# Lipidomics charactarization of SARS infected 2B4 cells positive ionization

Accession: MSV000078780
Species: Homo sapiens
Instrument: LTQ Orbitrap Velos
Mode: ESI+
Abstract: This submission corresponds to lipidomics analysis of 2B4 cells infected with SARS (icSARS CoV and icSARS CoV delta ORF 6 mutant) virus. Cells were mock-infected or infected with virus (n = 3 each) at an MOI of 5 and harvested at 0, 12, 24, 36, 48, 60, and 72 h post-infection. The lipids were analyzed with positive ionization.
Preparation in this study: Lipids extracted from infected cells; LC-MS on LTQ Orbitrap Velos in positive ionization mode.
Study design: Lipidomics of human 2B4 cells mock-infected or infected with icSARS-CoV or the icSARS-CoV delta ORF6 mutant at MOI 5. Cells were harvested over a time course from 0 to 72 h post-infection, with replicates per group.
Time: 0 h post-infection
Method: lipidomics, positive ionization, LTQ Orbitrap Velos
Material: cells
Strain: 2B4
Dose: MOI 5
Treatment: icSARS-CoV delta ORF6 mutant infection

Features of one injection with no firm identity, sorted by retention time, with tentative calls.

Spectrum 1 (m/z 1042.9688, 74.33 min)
603.555   24 [C36H75O6+], 631.603   61 [C42H79O3+], 633.694   9, 657.713   5, 659.669   54 [C45H87O2+], 661.691   9, 687.651   43 [C42H87O6+], 689.776   5, 693.738   5, 713.759   7, 715.670   78, 741.825   13, 743.757   100, 769.854   10 [C55H109+], 771.787   5, 1008.081   5, 1025.991   79
Interpretation: Tentative composition C67H128NO6+. A better scan would help confirm this. Confidence 0.75.

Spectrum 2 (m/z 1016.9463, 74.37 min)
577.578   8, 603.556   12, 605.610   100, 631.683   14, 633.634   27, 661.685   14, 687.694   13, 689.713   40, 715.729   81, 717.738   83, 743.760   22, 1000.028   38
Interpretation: Tentative composition C65H124NO6+. What was isolated is the M+2 isotope of that ion. Confidence 0.71.

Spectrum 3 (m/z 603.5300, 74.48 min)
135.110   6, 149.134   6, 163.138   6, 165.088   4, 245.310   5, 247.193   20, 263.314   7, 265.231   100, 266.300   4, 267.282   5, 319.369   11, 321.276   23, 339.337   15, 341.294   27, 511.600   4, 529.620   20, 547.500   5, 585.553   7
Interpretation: The ion is C39H71O4+. A better scan would help confirm this. Much of the strong signal is not assigned to this ion.

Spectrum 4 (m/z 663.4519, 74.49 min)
95.085   11 [C7H11+], 97.101   5 [C7H13+], 109.101   7 [C8H13+], 123.117   4 [C9H15+], 439.203   19 [C26H32O4P+], 495.265   100 [C30H40O4P+ (loss of C12H24)], 551.328   51 [C34H48O4P+ (loss of C8H16)], 607.390   10 [C38H56O4P+ (loss of C4H8)]
Interpretation: Likely Tris(2,4-di-tert-butylphenyl)phosphate, CC(C)(C)c1ccc(OP(=O)(Oc2ccc(C(C)(C)C)cc2C(C)(C)C)Oc2ccc(C(C)(C)C)cc2C(C)(C)C)c(C(C)(C)C)c1 or a close isomer (C42H63O4P, [M+H]+). Class: Organic phosphoric acids and derivatives. Confidence 0.74.
Chance of each structure for C42H63O4P [M+H]+: Tris(2,4-di-tert-butylphenyl)phosphate, CC(C)(C)c1ccc(OP(=O)(Oc2ccc(C(C)(C)C)cc2C(C)(C)C)Oc2ccc(C(C)(C)C)cc2C(C)(C)C)c(C(C)(C)C)c1: 0.42; tris(3,5-ditert-butylphenyl) phosphate, CC(C)(C)c1cc(OP(=O)(Oc2cc(C(C)(C)C)cc(C(C)(C)C)c2)Oc2cc(C(C)(C)C)cc(C(C)(C)C)c2)cc(C(C)(C)C)c1: 0.04; something else: 0.54

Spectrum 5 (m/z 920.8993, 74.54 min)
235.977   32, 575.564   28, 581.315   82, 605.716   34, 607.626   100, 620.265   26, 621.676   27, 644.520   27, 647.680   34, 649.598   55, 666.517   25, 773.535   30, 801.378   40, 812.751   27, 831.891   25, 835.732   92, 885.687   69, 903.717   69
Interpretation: Tentative composition C59H118NO5+.

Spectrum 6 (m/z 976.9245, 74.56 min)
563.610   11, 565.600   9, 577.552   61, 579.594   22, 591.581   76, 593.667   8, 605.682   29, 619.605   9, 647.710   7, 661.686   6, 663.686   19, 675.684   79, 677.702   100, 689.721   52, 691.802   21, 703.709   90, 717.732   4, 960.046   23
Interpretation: Tentative composition C62H122NO6+.

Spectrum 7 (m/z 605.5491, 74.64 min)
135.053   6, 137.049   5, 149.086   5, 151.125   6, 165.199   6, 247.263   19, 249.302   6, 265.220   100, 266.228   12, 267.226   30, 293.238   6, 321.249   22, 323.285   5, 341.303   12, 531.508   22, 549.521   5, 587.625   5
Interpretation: The ion is C39H73O4+. A better scan would help confirm this. Much of the strong signal is not assigned to this ion.

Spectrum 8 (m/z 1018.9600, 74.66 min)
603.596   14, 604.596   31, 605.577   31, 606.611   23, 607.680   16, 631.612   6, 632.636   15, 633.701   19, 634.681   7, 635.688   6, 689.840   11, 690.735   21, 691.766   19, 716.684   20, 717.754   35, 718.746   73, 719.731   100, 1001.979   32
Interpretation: The ion is C65H126NO6+. What was isolated is the M+2 isotope of that ion.

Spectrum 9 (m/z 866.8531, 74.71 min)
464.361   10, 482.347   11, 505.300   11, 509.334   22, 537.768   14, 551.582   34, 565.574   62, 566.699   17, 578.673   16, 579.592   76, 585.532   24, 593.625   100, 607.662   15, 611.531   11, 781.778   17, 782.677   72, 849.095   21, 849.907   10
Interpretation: Tentative composition C55H112NO5+. A better scan would help confirm this.

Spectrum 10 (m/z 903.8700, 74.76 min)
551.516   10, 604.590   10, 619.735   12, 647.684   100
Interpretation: Tentative composition C59H115O5+. Another ion of the same compound would help confirm this. Much of the strong signal is not assigned to this ion.

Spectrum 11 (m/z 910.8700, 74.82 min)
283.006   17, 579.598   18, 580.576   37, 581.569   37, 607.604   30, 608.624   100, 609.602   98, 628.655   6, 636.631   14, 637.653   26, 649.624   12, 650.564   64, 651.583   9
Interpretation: The ion is C57H114NO6+. What was isolated is the M+2 isotope of that ion.

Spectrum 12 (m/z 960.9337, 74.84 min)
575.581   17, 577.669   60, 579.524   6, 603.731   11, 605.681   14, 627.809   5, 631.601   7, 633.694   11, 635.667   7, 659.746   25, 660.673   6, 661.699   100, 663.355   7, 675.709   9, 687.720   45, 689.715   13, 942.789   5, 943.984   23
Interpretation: Tentative composition C62H122NO5+. A better scan would help confirm this.

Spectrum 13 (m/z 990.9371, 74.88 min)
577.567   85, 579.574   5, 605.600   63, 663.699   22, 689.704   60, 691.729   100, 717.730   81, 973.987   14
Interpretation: Tentative composition C63H124NO6+. A better scan would help confirm this.

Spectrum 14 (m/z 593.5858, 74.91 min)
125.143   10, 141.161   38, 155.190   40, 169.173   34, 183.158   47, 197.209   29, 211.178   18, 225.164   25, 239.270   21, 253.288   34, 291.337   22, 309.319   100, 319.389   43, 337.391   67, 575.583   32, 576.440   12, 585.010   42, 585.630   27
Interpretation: Tentative composition C39H77O3+. A better scan would help confirm this. Much of the strong signal is not assigned to this ion.

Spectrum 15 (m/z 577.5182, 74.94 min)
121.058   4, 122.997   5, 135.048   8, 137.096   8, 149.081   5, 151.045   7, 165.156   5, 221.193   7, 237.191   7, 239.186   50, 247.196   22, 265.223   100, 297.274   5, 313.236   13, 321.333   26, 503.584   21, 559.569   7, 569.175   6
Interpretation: Tentative composition C37H69O4+. A better scan would help confirm this. Much of the strong signal is not assigned to this ion.
